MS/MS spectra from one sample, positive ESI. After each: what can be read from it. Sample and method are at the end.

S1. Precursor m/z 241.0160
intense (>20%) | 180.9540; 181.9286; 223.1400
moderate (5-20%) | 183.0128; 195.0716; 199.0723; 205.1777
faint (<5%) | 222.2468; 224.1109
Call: Reads as inorganic or metal-containing ion. RT = 85.0 min

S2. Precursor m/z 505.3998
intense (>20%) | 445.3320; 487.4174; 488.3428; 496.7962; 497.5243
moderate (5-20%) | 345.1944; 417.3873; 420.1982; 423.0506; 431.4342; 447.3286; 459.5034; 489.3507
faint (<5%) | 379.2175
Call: Best ion formula, uncertain: C30H53N2O4+. A better scan would help confirm this. RT = 85.1 min

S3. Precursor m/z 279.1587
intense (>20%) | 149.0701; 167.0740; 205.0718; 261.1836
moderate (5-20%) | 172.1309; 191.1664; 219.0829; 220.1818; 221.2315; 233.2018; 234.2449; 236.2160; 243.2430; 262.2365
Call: The ion is C16H23O4+. A better scan would help confirm this. Some main peaks are unassigned, so the spectrum may be mixed. RT = 85.1 min

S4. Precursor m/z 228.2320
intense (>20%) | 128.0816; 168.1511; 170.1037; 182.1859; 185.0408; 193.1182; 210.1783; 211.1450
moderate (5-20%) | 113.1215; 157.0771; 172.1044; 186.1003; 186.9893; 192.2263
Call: Best ion formula, uncertain: C14H30NO+. Some main peaks are unassigned, so the spectrum may be mixed. RT = 85.1 min

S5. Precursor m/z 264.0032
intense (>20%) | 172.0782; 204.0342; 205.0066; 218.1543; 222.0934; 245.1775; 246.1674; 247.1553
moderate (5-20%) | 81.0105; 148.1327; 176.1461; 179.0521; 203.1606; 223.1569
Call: Reads as inorganic or metal-containing ion. A better scan would help confirm this. RT = 85.2 min

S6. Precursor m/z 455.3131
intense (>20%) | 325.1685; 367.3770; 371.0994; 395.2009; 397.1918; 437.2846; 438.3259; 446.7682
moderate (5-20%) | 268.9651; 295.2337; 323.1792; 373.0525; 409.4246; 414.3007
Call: Best ion formula, uncertain: C27H44NaO4+. This ion alone may not settle the call. RT = 85.2 min

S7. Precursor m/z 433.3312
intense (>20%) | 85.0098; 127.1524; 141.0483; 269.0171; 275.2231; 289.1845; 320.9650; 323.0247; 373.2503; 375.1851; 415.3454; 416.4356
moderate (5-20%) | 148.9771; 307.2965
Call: Best ion formula, uncertain: C27H45O4+. A better scan would help confirm this. Some main peaks are unassigned, so the spectrum may be mixed. RT = 85.3 min

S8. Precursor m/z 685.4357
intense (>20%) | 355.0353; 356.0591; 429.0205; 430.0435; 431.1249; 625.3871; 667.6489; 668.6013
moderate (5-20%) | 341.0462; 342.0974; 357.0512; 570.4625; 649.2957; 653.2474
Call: The ion is C42H63NaO4P+. This ion alone may not settle the call. RT = 85.3 min

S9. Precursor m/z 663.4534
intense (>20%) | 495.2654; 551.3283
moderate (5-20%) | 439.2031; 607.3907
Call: Tentatively Tris(2,4-di-tert-butylphenyl)phosphate, CC(C)(C)c1ccc(OP(=O)(Oc2ccc(C(C)(C)C)cc2C(C)(C)C)Oc2ccc(C(C)(C)C)cc2C(C)(C)C)c(C(C)(C)C)c1 (C42H63O4P, [M+H]+). Class: Organic phosphoric acids and derivatives. RT = 85.3 min.
Chance of each structure for C42H63O4P [M+H]+: Tris(2,4-di-tert-butylphenyl)phosphate, CC(C)(C)c1ccc(OP(=O)(Oc2ccc(C(C)(C)C)cc2C(C)(C)C)Oc2ccc(C(C)(C)C)cc2C(C)(C)C)c(C(C)(C)C)c1 (0.54); tris(3,5-ditert-butylphenyl) phosphate, CC(C)(C)c1cc(OP(=O)(Oc2cc(C(C)(C)C)cc(C(C)(C)C)c2)Oc2cc(C(C)(C)C)cc(C(C)(C)C)c2)cc(C(C)(C)C)c1 (0.04); none of these (0.42)
Peaks: m/z 607.3907 C38H56O4P+; m/z 551.3283 C34H48O4P+; m/z 495.2654 C30H40O4P+; m/z 439.2031 C26H32O4P+

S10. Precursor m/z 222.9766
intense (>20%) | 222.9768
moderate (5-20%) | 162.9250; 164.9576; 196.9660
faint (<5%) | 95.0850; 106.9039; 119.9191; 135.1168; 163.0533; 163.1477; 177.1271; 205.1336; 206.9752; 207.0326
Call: Reads as inorganic or metal-containing ion. RT = 85.4 min

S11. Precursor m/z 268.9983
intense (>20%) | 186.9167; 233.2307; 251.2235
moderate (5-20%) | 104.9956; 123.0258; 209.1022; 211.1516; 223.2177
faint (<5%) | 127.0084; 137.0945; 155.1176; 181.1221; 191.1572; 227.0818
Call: Reads as salt cluster ion (C6H9O6Na4+). A better scan would help confirm this. RT = 85.4 min

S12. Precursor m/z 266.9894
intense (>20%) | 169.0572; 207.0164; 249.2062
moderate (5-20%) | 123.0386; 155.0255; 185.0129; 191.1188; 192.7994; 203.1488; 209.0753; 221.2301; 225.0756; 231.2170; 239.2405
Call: Reads as inorganic or metal-containing ion. A better scan would help confirm this. RT = 85.5 min

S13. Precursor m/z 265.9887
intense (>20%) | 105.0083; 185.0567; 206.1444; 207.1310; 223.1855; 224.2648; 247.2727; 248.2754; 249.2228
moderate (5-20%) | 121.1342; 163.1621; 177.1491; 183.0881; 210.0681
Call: Reads as inorganic or metal-containing ion. A better scan would help confirm this. RT = 85.5 min

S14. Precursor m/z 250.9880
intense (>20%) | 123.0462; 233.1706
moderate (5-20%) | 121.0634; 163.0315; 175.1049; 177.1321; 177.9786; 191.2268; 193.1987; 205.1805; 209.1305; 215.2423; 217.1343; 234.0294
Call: Reads as inorganic or metal-containing ion. A better scan would help confirm this. RT = 85.6 min

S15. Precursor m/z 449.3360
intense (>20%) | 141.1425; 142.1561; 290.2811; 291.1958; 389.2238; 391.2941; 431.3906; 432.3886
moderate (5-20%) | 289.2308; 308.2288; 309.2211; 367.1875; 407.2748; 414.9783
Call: Best ion formula, uncertain: C26H45N2O4+. A better scan would help confirm this. RT = 85.6 min

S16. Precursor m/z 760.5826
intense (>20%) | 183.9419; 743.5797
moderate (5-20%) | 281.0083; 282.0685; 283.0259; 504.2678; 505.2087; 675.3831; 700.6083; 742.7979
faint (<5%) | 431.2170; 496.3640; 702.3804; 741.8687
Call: Best ion formula, uncertain: C42H83NO8P+. RT = 85.7 min

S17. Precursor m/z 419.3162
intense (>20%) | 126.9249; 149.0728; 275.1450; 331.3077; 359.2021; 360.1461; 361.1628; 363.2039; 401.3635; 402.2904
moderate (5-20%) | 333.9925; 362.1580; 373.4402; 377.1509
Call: Best ion formula, uncertain: C26H43O4+. A better scan would help confirm this. RT = 85.7 min

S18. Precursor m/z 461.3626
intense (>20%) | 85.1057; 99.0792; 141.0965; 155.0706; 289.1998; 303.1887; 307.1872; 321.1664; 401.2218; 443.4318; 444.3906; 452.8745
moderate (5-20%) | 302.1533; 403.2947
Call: Best ion formula, uncertain: C29H49O4+. A better scan would help confirm this. Some main peaks are unassigned, so the spectrum may be mixed. RT = 85.8 min

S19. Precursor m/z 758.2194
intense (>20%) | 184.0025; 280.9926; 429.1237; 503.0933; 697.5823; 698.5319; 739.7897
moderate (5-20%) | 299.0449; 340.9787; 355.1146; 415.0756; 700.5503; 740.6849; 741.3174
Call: Reads as siloxane background ion. A better scan would help confirm this. RT = 86.0 min

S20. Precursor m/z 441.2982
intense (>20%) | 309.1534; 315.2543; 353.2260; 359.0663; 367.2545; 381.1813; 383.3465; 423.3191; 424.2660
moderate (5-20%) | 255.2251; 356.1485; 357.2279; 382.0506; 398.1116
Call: Best ion formula, uncertain: C26H42NaO4+. A better scan would help confirm this. RT = 86.0 min

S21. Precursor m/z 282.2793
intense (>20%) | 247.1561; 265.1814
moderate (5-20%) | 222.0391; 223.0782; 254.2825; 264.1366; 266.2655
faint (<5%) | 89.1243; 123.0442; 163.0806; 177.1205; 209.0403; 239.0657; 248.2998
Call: The ion is C18H36NO+. A better scan would help confirm this. Some main peaks are unassigned, so the spectrum may be mixed. RT = 86.0 min

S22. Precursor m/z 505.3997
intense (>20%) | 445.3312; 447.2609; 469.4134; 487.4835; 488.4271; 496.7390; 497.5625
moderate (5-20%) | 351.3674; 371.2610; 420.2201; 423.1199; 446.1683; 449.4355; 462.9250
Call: Best ion formula, uncertain: C30H53N2O4+. A better scan would help confirm this. RT = 86.1 min

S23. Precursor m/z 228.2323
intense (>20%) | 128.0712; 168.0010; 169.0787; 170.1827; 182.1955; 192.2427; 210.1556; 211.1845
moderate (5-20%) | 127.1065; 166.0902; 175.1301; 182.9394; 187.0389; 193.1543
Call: Best ion formula, uncertain: C14H30NO+. A better scan would help confirm this. Some main peaks are unassigned, so the spectrum may be mixed. RT = 86.2 min

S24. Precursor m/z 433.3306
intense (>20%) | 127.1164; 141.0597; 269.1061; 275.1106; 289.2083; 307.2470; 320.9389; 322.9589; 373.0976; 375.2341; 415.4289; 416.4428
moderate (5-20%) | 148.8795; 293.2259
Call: Best ion formula, uncertain: C27H45O4+. Some main peaks are unassigned, so the spectrum may be mixed. RT = 86.3 min

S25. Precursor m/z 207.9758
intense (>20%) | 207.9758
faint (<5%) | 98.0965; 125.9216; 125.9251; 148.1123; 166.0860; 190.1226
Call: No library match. Formula: undetermined. RT = 86.3 min

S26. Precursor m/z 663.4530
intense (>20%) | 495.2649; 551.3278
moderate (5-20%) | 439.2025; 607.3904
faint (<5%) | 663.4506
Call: Tentatively Tris(2,4-di-tert-butylphenyl)phosphate, CC(C)(C)c1ccc(OP(=O)(Oc2ccc(C(C)(C)C)cc2C(C)(C)C)Oc2ccc(C(C)(C)C)cc2C(C)(C)C)c(C(C)(C)C)c1 (C42H63O4P, [M+H]+). Class: Organic phosphoric acids and derivatives. RT = 86.4 min.
Chance of each structure for C42H63O4P [M+H]+: Tris(2,4-di-tert-butylphenyl)phosphate, CC(C)(C)c1ccc(OP(=O)(Oc2ccc(C(C)(C)C)cc2C(C)(C)C)Oc2ccc(C(C)(C)C)cc2C(C)(C)C)c(C(C)(C)C)c1 (0.54); tris(3,5-ditert-butylphenyl) phosphate, CC(C)(C)c1cc(OP(=O)(Oc2cc(C(C)(C)C)cc(C(C)(C)C)c2)Oc2cc(C(C)(C)C)cc(C(C)(C)C)c2)cc(C(C)(C)C)c1 (0.04); none of these (0.42)
Peaks: m/z 663.4506 C42H64O4P+ (precursor); m/z 607.3904 C38H56O4P+; m/z 551.3278 C34H48O4P+; m/z 495.2649 C30H40O4P+; m/z 439.2025 C26H32O4P+

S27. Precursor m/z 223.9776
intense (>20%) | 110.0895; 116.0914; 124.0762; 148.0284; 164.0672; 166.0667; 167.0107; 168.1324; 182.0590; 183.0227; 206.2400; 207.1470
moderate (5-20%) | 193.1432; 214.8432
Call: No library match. Formula: undetermined. RT = 86.4 min

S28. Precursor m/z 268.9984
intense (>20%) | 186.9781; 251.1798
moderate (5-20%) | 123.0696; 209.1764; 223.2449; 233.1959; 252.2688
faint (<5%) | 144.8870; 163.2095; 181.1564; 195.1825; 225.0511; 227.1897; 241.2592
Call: Reads as salt cluster ion (C6H9O6Na4+). A better scan would help confirm this. RT = 86.5 min

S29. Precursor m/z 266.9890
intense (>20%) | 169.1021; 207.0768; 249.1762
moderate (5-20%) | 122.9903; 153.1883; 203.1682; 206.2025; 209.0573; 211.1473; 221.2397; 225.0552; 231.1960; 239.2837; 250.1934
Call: Reads as inorganic or metal-containing ion. A better scan would help confirm this. RT = 86.5 min

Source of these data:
Sample origin: Homo sapiens
MS platform: LTQ Orbitrap Velos
Sample: method: lipidomics, positive mode; material: Calu-3 2B4 cells; time: 0 hours; treatment: MERS-CoV delta35 mutant infection
Title: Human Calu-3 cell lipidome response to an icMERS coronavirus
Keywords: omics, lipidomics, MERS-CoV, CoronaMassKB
